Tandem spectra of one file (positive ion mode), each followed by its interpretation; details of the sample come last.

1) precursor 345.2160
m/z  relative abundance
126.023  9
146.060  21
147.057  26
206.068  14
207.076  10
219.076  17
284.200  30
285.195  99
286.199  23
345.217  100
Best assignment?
Ion C20H29N2O3+, likely [M+H]+ of C20H28N2O3; structure open. Estimated probability 0.82. tR 4.5 min.
Assigned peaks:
146.060: C9H8NO+ loss of C11H21NO2
207.076: C10H11N2O3+ loss of C10H18
219.076: C11H11N2O3+ loss of C9H18
284.200: C19H26NO+ loss of CH3NO2
285.195: C18H25N2O+ loss of C2H4O2
345.217: C20H29N2O3+ (precursor)

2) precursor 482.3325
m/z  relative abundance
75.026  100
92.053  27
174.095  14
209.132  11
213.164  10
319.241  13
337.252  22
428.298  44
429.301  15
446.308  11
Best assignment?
[M+H]+ of C27H47NO4S; best candidate, uncertain: CSCCNC(=O)CCC(C)C1CCC2C3C(O)C(O)C4CC(O)CCC4(C)C3CCC12C. Estimated probability 0.55. tR 4.5 min.
Assigned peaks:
75.026: C3H7S+
92.053: C3H10NS+
174.095: C8H16NOS+
209.132: C16H17+
213.164: C16H21+
319.241: C24H31+ loss of C3H17NO4S
337.252: C24H33O+ loss of C3H15NO3S
428.298: C27H42NOS+ loss of 3 H2O
446.308: C27H44NO2S+ loss of 2 H2O
Ranked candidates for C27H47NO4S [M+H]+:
CSCCNC(=O)CCC(C)C1CCC2C3C(O)C(O)C4CC(O)CCC4(C)C3CCC12C (55%)
CSCCNC(=O)CCC(C)C1CCC2C3C(O)CC4CC(O)CCC4(C)C3CC(O)C12C (17%)
other (28%)

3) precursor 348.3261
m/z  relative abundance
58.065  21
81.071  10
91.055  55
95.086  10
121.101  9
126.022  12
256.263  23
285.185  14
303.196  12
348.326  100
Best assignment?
Ion C23H42NO+, likely [M]+ of C23H42NO; structure open. Estimated probability 0.86. tR 4.5 min.
Assigned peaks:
58.065: C3H8N+
81.071: C6H9+
91.055: C7H7+
95.086: C7H11+
121.101: C9H13+
256.263: C16H34NO+ loss of C7H8
348.326: C23H42NO+ (precursor)
Ranked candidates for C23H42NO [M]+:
C[N+](C)(CCCCCCCCCCCCCCO)Cc1ccccc1 (in silico) (17%)
other (83%)

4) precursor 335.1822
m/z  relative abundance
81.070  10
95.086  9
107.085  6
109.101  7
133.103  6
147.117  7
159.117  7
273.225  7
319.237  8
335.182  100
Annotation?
Composition C17H28NaO5+; not identified further. This ion alone may not settle the call. tR 4.5 min.

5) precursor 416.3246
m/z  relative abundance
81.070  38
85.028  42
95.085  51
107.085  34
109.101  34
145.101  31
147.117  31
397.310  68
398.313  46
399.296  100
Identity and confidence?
Ion C27H43O3+, likely [M+H-2H2O]+ of C27H46O5; structure open. What was isolated is the M+1 isotope of that ion. Estimated probability 0.73. tR 4.4 min.

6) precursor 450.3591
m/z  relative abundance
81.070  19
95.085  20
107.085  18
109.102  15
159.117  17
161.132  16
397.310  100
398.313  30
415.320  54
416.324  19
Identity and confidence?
Ion C27H48NO4+, likely [M+NH4]+ of C27H44O4; structure open. Estimated probability 0.88. tR 4.5 min.
Assigned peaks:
81.070: C6H9+
95.085: C7H11+
107.085: C8H11+
109.102: C8H13+
159.117: C12H15+
161.132: C12H17+
397.310: C27H41O2+ loss of 2 H2O + NH3
415.320: C27H43O3+ loss of H2O + NH3
Ranked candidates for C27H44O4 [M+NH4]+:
3beta,7alpha-Dihydroxy-5-cholestenoate, CC(CCCC(C)C1CCC2C3C(O)C=C4CC(O)CCC4(C)C3CCC12C)C(=O)O (17%)
CC(CCCC(C)C1CCC2C3=CCC4CC(O)CCC4(C)C3CC(O)C21C)C(=O)O (in silico) (3%)
other (80%)

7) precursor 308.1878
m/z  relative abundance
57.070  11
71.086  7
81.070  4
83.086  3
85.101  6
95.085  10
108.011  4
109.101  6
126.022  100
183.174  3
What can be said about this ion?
Ion C14H30NO4S+, likely [M+H]+ of C14H29NO4S; structure open. Class: Fatty Acyls. Estimated probability 0.99. tR 4.5 min.
Assigned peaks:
57.070: C4H9+
71.086: C5H11+
81.070: C6H9+
85.101: C6H13+
95.085: C7H11+
109.101: C8H13+ loss of C6H17NO4S
126.022: C2H8NO3S+ loss of C12H22O
Ranked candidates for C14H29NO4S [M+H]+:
Tau-C12:0, CCCCCCCCCCCC(=O)NCCS(=O)(=O)O (20%)
other (80%)

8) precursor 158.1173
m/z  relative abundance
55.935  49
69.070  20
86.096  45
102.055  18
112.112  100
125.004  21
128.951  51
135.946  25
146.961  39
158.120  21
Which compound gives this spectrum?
Ion C8H16NO2+, likely [M+H]+ of C8H15NO2; structure open. Much of the strong signal is not assigned to this ion. tR 4.5 min.

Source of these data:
Sample origin: Mus musculus
Acquired on: Q-Exactive
Study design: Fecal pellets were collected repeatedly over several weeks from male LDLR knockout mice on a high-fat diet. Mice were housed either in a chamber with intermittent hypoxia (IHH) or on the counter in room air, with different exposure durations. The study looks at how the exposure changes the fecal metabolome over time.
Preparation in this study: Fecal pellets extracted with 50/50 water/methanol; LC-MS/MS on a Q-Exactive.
Time: collection 6
Material: feces
Medium: high-fat diet
Setting: On counter
Cage: 12
Dose: 4 weeks
Treatment: room air control
Genotype: LDLR knockout
Latitude and longitude as deposited: 32.84 N, 117.26 W
Extract: 50/50 water/methanol
Project: Mouse Fecal Metabolites
